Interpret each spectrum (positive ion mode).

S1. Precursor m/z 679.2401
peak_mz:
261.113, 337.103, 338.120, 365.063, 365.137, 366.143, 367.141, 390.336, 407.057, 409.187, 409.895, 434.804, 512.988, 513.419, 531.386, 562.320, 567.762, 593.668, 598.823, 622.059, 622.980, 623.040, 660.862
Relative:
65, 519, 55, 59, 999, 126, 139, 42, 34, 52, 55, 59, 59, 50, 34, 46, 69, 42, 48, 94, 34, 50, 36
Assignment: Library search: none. Tentative formulas, best first: C36H39O13+ (55% of fragment height); C29H43O18+ (55% of fragment height). Retention time: 0.2 min.

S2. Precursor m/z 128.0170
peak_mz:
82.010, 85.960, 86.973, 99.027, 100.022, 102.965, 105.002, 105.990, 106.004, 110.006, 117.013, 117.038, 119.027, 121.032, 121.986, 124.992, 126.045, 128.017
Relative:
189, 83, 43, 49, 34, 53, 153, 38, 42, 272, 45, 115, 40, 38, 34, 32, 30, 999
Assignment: The ion is C5H6NOS+. This scan alone may not settle the call. Retention time: 0.2 min.

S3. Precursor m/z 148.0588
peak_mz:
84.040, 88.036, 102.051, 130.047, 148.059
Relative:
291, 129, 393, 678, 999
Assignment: Ion formula probably C5H10NO4+. This scan alone may not settle the call. Retention time: 0.2 min.

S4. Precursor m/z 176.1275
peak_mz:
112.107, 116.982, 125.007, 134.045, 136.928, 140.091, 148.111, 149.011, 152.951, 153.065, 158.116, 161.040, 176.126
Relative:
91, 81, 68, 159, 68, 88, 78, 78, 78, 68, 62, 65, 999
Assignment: Ion formula probably C8H18NO3+. This scan alone may not settle the call. Retention time: 0.3 min.

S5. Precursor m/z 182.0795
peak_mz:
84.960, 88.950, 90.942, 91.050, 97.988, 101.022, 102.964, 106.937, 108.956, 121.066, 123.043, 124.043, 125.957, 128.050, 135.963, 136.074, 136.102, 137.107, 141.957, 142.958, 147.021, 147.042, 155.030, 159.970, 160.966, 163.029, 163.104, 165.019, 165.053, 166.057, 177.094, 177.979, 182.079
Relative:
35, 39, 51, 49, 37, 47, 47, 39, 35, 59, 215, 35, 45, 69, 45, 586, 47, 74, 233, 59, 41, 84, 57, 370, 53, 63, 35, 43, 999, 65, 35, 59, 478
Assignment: [M+H]+ of C9H11NO3, probably Tyrosine, NC(Cc1ccc(O)cc1)C(=O)O. Likely class: Carboxylic acids and derivatives. Retention time: 0.4 min.
Candidates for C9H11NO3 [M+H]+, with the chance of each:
Tyrosine, NC(Cc1ccc(O)cc1)C(=O)O (77%)
other (23%)
Assigned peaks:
182.079 precursor
165.053 C9H9O3+ (NH3 lost)
147.042 C9H7O2+ (H2O + NH3 lost)
136.074 C8H10NO+ tyrosine immonium
128.050 C9H6N+ (3 H2O lost)
123.043 C7H7O2+ (C2H5NO lost)
121.066 C8H9O+ (CH3NO2 lost)
101.022 C4H5O3+ (C5H7N lost)

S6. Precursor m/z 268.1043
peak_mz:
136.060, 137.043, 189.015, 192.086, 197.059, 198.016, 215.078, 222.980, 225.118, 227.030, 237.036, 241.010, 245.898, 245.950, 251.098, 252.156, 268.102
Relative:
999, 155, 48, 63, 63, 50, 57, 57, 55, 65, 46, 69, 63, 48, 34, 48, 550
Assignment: Likely formula C10H13N5O4 ([M+H]+, ion C10H14N5O4+). This scan alone may not settle the call. Retention time: 0.4 min.
Candidates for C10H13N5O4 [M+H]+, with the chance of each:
Adenosine, Nc1ncnc2c1ncn2C1OC(CO)C(O)C1O (11%)
other (89%)
Assigned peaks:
268.102 precursor
215.078 C7H11N4O4+ (C3H3N lost)
192.086 C8H10N5O+ (C2H4O3 lost)

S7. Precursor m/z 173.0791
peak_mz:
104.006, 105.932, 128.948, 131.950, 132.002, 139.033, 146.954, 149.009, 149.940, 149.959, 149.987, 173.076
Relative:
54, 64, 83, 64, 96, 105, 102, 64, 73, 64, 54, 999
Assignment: Ion formula probably C6H14NaO4+. This ion alone may not settle the call. Retention time: 0.5 min.

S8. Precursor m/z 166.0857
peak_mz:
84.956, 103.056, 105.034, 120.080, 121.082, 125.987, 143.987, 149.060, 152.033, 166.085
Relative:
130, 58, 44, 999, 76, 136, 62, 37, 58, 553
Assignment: [M+H]+ of C9H11NO2, probably Phenylalanine, NC(Cc1ccccc1)C(=O)O. Likely class: Carboxylic acids and derivatives. This scan alone may not settle the call. Retention time: 0.7 min.
Candidates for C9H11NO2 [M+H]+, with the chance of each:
Phenylalanine, NC(Cc1ccccc1)C(=O)O (81%)
other (19%)
Assigned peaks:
166.085 precursor
120.080 C8H10N+ phenylalanine immonium
105.034 C7H5O+ (C2H7NO lost)

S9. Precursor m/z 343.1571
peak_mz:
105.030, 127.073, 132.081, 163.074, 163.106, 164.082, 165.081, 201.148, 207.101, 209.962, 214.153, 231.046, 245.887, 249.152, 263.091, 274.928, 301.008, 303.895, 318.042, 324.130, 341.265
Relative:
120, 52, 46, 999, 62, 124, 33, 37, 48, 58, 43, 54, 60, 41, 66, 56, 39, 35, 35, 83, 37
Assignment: [M+H]+ of C20H22O5; best candidate, uncertain: Di(propylene glycol) dibenzoate, CC(COCC(C)OC(=O)c1ccccc1)OC(=O)c1ccccc1. Likely class: Benzene and substituted derivatives. This scan alone may not settle the call. Retention time: 0.9 min.
Candidates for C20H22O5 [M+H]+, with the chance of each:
Di(propylene glycol) dibenzoate, CC(COCC(C)OC(=O)c1ccccc1)OC(=O)c1ccccc1 (56%)
2-(2-benzoyloxypropoxy)propyl benzoate, CC(COC(=O)c1ccccc1)OCC(C)OC(=O)c1ccccc1 (10%)
3-(3-benzoyloxypropoxy)propyl benzoate, O=C(OCCCOCCCOC(=O)c1ccccc1)c1ccccc1 (9%)
2-(1-benzoyloxypropan-2-yloxy)propyl benzoate, CC(COC(=O)c1ccccc1)OC(C)COC(=O)c1ccccc1 (8%)
other (17%)
Assigned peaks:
263.091 C14H15O5+ (C6H8 lost)
207.101 C12H15O3+
163.074 C10H11O2+

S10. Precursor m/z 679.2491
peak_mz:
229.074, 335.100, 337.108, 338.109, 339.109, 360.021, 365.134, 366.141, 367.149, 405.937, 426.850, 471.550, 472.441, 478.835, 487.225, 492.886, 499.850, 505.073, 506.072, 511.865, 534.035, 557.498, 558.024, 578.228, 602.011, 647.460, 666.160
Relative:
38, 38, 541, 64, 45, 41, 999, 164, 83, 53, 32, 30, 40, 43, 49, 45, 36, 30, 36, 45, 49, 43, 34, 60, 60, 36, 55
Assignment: Ion formula probably C35H35N8O5S+. This scan alone may not settle the call. Retention time: 1.2 min.
Candidates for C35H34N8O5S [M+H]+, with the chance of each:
[C-]#[N+]C(=Cc1cc2c(s1)-c1ccc(N(C)CCOC(=O)NCc3ccc(COc4nc(N)nc5nc[nH]c45)cc3)cc1C2(C)C)C(=O)OC (19%)
COC(=O)C(C#N)=Cc1cc2c(s1)-c1ccc(N(C)CCOC(=O)NCc3ccc(COc4nc(N)nc5nc[nH]c45)cc3)cc1C2(C)C (8%)
other (73%)

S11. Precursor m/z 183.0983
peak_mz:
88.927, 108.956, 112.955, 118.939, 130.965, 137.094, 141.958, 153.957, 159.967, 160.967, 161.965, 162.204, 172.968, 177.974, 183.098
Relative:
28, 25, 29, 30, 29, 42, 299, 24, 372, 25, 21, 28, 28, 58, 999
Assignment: Reads as inorganic or metal-containing ion. Retention time: 1.4 min.

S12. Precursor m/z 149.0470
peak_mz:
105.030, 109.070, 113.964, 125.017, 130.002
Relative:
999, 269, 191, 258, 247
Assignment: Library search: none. Tentative formulas, best first: C6H5N4O+ (34% of fragment height). Retention time: 1.5 min.

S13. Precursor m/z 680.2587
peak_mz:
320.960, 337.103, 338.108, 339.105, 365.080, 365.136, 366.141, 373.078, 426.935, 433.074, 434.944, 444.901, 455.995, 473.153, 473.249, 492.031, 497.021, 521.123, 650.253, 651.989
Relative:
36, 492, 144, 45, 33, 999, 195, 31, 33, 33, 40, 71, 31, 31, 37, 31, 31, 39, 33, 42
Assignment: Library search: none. Tentative formulas, best first: C32H42NO15+ (75% of fragment height). Retention time: 2.0 min.

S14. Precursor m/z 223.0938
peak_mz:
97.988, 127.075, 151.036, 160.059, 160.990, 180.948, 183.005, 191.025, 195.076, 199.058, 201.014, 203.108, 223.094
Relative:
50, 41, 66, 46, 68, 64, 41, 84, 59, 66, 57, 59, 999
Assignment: Ion formula probably C10H16NaO4+. This scan alone may not settle the call. Retention time: 2.1 min.

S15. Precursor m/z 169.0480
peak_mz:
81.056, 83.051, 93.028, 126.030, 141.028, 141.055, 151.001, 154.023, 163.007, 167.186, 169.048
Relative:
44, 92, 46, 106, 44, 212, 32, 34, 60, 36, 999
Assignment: The ion is C8H9O4+. This scan alone may not settle the call. Retention time: 2.2 min.

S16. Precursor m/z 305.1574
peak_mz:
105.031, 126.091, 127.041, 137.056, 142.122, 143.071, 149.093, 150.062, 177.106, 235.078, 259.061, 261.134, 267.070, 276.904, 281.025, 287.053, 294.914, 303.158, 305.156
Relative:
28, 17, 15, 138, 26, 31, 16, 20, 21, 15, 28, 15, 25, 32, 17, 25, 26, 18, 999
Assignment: Ion formula probably C12H26NaO7+. This ion alone may not settle the call. Retention time: 2.2 min.

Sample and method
Sample origin: Homo sapiens
Instrument: maXis
This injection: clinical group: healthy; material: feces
Dataset: DrugMetabolism
